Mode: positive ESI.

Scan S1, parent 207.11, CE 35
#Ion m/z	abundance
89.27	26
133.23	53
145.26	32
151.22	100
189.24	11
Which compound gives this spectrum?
Best ion formula, uncertain: C11H15N2O2+. This spectrum alone may not be enough to confirm it. Elutes at 890 s.

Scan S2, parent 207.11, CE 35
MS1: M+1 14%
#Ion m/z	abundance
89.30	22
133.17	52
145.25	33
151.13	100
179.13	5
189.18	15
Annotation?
Best ion formula, uncertain: C11H15N2O2+. This spectrum alone may not be enough to confirm it. Elutes at 878 s.

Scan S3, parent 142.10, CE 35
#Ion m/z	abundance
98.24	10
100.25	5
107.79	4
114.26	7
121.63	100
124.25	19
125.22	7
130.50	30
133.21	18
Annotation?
Best ion formula, uncertain: C6H12N3O+. This spectrum alone may not be enough to confirm it. Elutes at 892 s.

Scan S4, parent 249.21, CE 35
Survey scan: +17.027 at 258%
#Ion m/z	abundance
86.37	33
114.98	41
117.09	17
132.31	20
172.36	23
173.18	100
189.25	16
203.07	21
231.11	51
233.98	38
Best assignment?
Best ion formula, uncertain: C13H29O4+. This spectrum alone may not be enough to confirm it. Elutes at 900 s.

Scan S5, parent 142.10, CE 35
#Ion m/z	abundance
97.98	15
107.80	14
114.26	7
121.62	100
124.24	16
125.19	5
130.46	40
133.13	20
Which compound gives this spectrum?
Best ion formula, uncertain: C6H12N3O+. This spectrum alone may not be enough to confirm it. Elutes at 893 s.

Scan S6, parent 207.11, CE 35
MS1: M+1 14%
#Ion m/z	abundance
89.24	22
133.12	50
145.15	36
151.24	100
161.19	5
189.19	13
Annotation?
Best ion formula, uncertain: C11H15N2O2+. This spectrum alone may not be enough to confirm it. Elutes at 880 s.

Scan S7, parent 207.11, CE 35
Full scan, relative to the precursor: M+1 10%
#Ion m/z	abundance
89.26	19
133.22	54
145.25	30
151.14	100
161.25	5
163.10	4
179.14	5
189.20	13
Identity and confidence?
Best ion formula, uncertain: C11H15N2O2+. This spectrum alone may not be enough to confirm it. Elutes at 882 s.

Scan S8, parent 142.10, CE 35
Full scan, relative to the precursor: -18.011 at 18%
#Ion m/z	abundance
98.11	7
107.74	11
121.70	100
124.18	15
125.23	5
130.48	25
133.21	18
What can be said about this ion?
Best ion formula, uncertain: C6H12N3O+. This spectrum alone may not be enough to confirm it. Elutes at 904 s.

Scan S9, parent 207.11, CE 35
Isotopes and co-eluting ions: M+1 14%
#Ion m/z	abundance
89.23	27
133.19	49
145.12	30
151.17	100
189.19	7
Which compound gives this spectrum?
Best ion formula, uncertain: C11H15N2O2+. This spectrum alone may not be enough to confirm it. Elutes at 876 s.

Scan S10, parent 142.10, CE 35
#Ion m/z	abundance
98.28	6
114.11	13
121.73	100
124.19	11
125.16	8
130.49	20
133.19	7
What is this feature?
Best ion formula, uncertain: C6H12N3O+. This spectrum alone may not be enough to confirm it. Elutes at 909 s.

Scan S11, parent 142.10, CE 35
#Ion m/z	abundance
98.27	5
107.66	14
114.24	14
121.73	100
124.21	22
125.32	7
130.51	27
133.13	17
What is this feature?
Best ion formula, uncertain: C6H12N3O+. This spectrum alone may not be enough to confirm it. Elutes at 894 s.

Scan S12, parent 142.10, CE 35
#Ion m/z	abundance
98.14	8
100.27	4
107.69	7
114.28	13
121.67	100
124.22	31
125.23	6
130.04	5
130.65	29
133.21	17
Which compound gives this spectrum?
Best ion formula, uncertain: C6H12N3O+. This spectrum alone may not be enough to confirm it. The spectrum may be mixed. Elutes at 905 s.

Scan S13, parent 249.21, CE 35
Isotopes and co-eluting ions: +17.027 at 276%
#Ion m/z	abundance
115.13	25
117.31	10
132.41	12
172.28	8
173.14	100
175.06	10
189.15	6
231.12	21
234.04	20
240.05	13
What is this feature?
Best ion formula, uncertain: C13H29O4+. This spectrum alone may not be enough to confirm it. Elutes at 889 s.

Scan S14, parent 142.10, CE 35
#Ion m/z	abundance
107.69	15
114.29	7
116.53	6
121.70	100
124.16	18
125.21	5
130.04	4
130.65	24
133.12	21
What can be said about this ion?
Best ion formula, uncertain: C6H12N3O+. This spectrum alone may not be enough to confirm it. Elutes at 902 s.

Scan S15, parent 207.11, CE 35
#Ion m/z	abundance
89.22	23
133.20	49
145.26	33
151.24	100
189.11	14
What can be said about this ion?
Best ion formula, uncertain: C11H15N2O2+. This spectrum alone may not be enough to confirm it. Elutes at 884 s.

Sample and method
Source given for the study: Spinacia oleracea
Acquired on: LTQ-FT (Thermo Fisher Scientific)
Sample metadata: tissue: leaf; cultivar: Kanaji; organism: Spinacia oleracea
Title: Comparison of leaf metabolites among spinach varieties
